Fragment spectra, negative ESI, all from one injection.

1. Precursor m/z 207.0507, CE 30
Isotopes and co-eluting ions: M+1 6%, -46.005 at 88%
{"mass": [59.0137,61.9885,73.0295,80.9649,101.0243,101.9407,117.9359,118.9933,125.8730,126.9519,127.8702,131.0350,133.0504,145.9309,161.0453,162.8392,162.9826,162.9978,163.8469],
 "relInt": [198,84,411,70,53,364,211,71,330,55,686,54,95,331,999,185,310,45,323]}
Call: Precursor loses CH2O2 to 161.0453. Fragment formulas: 161.0453 C6H9O5-, 73.0295 C3H5O2-, 59.0137 C2H3O2-. Composition C7H11O7-; not identified further. Some main peaks are unassigned, so the spectrum may be mixed. tR 100 s.

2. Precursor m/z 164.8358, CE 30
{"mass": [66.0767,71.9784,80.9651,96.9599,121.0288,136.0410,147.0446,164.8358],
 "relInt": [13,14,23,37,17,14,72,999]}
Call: Reads as inorganic or metal-containing ion. A better scan would help confirm this. tR 100 s.

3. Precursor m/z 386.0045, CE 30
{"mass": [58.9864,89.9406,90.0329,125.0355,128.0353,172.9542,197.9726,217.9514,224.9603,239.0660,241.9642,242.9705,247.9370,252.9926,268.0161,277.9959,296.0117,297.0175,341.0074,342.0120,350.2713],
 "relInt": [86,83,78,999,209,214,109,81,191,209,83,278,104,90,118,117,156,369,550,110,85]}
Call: No confident match or formula. tR 100 s.

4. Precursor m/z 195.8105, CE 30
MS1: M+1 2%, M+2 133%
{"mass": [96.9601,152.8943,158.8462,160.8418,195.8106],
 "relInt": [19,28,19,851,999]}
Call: Reads as inorganic or metal-containing ion. A better scan would help confirm this. tR 101 s.

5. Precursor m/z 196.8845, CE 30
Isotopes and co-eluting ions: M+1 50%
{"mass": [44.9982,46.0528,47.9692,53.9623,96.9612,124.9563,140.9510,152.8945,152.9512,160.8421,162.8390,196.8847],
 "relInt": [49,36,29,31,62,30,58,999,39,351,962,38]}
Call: Reads as inorganic or metal-containing ion. tR 101 s.

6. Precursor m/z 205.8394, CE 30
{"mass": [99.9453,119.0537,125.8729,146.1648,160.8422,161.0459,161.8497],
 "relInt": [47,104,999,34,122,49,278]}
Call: Reads as inorganic or metal-containing ion. tR 101 s.

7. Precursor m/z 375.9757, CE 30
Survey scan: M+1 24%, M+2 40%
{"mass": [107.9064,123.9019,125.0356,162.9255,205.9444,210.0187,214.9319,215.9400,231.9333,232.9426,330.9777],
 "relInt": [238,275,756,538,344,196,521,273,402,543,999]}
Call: Reads as inorganic or metal-containing ion. tR 101 s.

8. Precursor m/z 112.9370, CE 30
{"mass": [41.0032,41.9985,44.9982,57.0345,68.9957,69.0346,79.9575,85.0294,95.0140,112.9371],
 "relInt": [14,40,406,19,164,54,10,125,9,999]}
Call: Unknown. The spectrum may be mixed. tR 102 s.

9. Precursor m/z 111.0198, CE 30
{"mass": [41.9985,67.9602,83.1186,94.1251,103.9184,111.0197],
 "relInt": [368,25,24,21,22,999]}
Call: Likely formula C4H4N2O2 ([M-H]-, ion C4H3N2O2-). tR 102 s.
Chance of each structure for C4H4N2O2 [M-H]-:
  Uracil, O=c1cc[nH]c(=O)[nH]1 (0.36)
  something else (0.64)

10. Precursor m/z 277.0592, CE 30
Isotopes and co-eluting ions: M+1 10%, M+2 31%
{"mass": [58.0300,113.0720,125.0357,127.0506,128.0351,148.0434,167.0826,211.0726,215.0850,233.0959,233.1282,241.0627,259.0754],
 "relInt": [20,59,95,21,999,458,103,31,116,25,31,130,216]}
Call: Likely Thymidine, Cc1cn(C2CC(O)C(CO)O2)c(=O)[nH]c1=O (C10H14N2O5, [M+Cl]-). tR 102 s.
Chance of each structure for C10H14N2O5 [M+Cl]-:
  Thymidine, Cc1cn(C2CC(O)C(CO)O2)c(=O)[nH]c1=O (0.87)
  something else (0.13)

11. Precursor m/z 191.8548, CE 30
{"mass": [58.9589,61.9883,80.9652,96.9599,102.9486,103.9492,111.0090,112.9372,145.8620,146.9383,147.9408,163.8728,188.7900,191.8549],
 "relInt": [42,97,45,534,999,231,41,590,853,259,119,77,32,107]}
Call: Reads as inorganic or metal-containing ion. tR 102 s.

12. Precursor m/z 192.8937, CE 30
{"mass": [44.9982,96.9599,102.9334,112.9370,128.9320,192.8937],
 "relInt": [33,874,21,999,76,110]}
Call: Reads as inorganic or metal-containing ion. tR 102 s.

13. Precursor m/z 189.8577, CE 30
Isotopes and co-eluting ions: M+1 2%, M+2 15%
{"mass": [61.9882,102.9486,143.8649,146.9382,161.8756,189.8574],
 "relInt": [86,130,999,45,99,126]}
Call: Reads as inorganic or metal-containing ion. A better scan would help confirm this. tR 102 s.

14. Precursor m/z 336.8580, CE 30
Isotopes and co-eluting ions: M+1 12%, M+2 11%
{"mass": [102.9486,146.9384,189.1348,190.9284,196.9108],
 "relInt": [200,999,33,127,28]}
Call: Reads as inorganic or metal-containing ion. tR 102 s.

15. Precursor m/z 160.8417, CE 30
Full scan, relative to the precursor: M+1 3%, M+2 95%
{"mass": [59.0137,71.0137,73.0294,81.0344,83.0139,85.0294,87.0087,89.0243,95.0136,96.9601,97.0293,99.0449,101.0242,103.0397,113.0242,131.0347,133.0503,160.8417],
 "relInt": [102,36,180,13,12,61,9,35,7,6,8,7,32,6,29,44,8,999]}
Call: Not annotated. tR 102 s.

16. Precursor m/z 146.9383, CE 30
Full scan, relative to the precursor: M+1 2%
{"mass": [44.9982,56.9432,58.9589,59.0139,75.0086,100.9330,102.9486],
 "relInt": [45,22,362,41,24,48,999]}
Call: Probably not a sample metabolite as such: iron adduct ion, FeC2H3O4-. tR 102 s.

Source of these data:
Species: Mus musculus
MS platform: Thermo Orbitrap Exploris 120
Preparation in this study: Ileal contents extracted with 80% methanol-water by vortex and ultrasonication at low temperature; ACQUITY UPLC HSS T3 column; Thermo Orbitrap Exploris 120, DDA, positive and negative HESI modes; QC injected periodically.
Run details: dose: 24 mg/kg; treatment: sodium fluoride (gavage); strain: C57BL/6J; extract: 80% methanol-water; material: ileal contents; time: 8 weeks
Dataset: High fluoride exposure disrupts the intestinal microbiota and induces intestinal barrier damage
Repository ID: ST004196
